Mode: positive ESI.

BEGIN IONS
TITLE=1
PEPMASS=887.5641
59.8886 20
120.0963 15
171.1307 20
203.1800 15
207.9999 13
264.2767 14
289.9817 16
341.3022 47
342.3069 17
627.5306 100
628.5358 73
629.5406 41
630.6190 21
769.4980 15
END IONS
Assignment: Best ion formula, uncertain: C47H84O13P+. tR 9.3 min.

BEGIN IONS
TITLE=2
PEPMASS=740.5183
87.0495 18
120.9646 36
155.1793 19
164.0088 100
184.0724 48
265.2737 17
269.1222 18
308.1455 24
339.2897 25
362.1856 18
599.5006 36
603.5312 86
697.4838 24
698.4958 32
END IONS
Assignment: Best ion formula, uncertain: C39H76NNaO8P+. Class: Glycerophospholipids. (p = 0.72). tR 11.3 min.
Annotated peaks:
155.1793 = C11H23+
164.0088 = C2H8NNaO4P+
308.1455 = C14H23NNaO5+
339.2897 = C21H39O3+
599.5006 = C37H68NaO4+
603.5312 = C37H72NaO4+

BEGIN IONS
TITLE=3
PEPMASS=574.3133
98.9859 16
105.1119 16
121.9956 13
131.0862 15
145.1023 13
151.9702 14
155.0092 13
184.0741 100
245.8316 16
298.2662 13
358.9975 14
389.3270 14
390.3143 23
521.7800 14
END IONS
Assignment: Best ion formula, uncertain: C28H49NO9P+. tR 7.0 min.

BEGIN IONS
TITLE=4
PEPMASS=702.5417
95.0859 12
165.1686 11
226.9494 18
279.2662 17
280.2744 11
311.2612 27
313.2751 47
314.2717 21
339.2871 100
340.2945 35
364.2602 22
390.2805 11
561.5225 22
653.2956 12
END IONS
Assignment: The ion is C39H77NO7P+. tR 13.2 min.

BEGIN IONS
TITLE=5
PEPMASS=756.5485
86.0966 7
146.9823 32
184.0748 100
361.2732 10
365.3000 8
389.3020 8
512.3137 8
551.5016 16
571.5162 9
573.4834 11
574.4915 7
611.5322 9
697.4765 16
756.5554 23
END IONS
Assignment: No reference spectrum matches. No formula scored well. Mass differences fit C3H9N to 697.4765. Fragments with one fitting formula: 86.0966 C5H12N+. tR 12.1 min.

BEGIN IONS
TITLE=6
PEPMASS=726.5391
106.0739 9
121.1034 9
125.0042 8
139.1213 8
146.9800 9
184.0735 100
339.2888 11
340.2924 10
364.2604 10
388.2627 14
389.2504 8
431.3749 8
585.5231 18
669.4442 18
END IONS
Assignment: Best ion formula, uncertain: C41H77NO7P+. (p = 0.74). tR 8.7 min.
Annotated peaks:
339.2888 = C21H39O3+
364.2604 = C18H39NO4P+
585.5231 = C39H69O3+

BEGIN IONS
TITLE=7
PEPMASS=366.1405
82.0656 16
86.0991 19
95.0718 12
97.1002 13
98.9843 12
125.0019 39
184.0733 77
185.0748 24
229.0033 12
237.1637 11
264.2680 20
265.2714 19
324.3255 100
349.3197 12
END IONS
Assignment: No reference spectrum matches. No formula scored well. Fragments with one fitting formula: 97.1002 C7H13+, 82.0656 C5H8N+. tR 8.0 min.

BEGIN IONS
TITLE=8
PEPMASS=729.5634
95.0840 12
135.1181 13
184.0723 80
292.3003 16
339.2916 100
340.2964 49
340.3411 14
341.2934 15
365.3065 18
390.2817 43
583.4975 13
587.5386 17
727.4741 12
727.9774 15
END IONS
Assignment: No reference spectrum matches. No formula scored well. tR 11.7 min.

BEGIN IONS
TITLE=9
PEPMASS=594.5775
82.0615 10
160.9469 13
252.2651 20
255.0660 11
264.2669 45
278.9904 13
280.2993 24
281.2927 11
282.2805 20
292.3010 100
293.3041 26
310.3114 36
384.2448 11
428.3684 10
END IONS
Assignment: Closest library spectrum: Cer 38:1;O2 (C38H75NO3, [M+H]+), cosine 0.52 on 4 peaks; too weak to name it. Tentative formulas, best first: C38H76NO3+ (score 0.24, explains 42%). tR 11.4 min.

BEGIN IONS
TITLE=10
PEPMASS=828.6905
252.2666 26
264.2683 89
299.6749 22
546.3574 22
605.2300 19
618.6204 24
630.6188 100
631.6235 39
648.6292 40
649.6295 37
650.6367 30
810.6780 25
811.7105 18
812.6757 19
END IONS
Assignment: Probably HexCer 42:1;O3, C48H93NO9, as [M+H]+. (p = 0.74). tR 7.4 min.
Annotated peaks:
264.2683 = C18H34N+
618.6204 = C41H80NO2+
630.6188 = C42H80NO2+
648.6292 = C42H82NO3+
649.6295 = C46H81O+
650.6367 = C46H82O+•
810.6780 = C48H92NO8+

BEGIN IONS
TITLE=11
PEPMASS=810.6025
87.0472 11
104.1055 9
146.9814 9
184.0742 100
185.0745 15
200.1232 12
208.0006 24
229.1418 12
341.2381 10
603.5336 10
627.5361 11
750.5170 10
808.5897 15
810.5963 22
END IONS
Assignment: Probably PC 38:4, C46H84NO8P, as [M+H]+. (p = 0.74). tR 11.3 min.
Annotated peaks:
208.0006 = C5H7NO6P+
603.5336 = C39H71O4+
627.5361 = C41H71O4+
750.5170 = C43H75O8P+•
810.5963 = C46H85NO8P+ (precursor)

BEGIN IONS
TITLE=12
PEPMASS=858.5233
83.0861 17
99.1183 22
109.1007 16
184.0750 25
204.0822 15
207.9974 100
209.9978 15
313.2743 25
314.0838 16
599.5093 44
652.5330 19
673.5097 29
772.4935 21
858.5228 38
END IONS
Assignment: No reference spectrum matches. No formula scored well. Fragments with one fitting formula: 109.1007 C8H13+, 83.0861 C6H11+. tR 8.3 min.

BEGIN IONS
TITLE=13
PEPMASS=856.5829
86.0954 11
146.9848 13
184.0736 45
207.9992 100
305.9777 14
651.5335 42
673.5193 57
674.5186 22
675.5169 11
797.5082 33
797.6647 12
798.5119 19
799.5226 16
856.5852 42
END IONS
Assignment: A weak lead: PC O-40:7;O, C48H84NO8P, [M+Na]+. (p = 0.59). tR 10.2 min.
Annotated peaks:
146.9848 = C4H4O4P+
207.9992 = C3H8NNaO6P+
305.9777 = C10H6NNaO7P+
797.5082 = C45H75NaO8P+
799.5226 = C45H77NaO8P+
856.5852 = C48H84NNaO8P+ (precursor)

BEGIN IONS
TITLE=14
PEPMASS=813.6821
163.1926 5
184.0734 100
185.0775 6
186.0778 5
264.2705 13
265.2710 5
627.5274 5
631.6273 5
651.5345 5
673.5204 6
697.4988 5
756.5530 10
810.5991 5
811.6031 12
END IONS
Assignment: Probably SM 42:2;O2, C47H93N2O6P, as [M+H]+. (p = 0.76). tR 7.6 min.

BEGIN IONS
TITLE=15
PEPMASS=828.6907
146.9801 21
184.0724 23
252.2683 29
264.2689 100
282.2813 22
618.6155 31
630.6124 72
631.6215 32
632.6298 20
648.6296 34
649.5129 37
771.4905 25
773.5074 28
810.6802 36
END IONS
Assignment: Probably HexCer 42:1;O3, C48H93NO9, as [M+H]+. (p = 0.74). tR 9.0 min.
Annotated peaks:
146.9801 = C3HNO6+•
252.2683 = C17H34N+
264.2689 = C18H34N+
618.6155 = C41H80NO2+
630.6124 = C46H78+•
631.6215 = C46H79+
648.6296 = C42H82NO3+
810.6802 = C48H92NO8+

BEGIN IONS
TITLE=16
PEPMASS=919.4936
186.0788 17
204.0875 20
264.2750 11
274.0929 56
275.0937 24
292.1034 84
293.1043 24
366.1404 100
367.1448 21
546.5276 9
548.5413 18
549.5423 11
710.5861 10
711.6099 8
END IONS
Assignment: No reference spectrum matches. No formula scored well. tR 7.9 min.

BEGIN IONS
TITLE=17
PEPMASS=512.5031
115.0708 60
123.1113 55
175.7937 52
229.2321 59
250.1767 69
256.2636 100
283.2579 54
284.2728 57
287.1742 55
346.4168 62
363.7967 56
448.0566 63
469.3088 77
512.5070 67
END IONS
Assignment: Best ion formula, uncertain: C32H66NO3+. Some main peaks are unassigned, so the spectrum may be mixed. tR 12.0 min.

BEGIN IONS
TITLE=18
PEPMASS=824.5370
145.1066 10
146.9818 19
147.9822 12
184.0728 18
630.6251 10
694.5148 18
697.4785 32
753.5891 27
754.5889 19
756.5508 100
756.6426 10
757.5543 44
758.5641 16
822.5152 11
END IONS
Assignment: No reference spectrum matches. No formula scored well. tR 13.2 min.

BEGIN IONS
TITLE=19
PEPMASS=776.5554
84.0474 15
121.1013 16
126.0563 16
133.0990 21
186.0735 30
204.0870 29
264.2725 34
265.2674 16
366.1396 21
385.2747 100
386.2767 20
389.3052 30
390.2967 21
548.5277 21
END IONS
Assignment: Best ion formula, uncertain: C45H79NO7P+. tR 6.9 min.

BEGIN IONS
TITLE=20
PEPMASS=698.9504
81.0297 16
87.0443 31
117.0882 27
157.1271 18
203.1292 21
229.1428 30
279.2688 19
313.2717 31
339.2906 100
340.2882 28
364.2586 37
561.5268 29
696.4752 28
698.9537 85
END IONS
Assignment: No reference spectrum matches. No formula scored well. Fragments with one fitting formula: 87.0443 C4H7O2+. tR 9.9 min.

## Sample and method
Species: Mus musculus
MS platform: maXis
Method: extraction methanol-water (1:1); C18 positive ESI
Extract: methanol-water (1:1)
Sex: female
Genotype: specific pathogen free
Health: healthy
Project: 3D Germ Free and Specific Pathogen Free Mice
Keywords: mouse
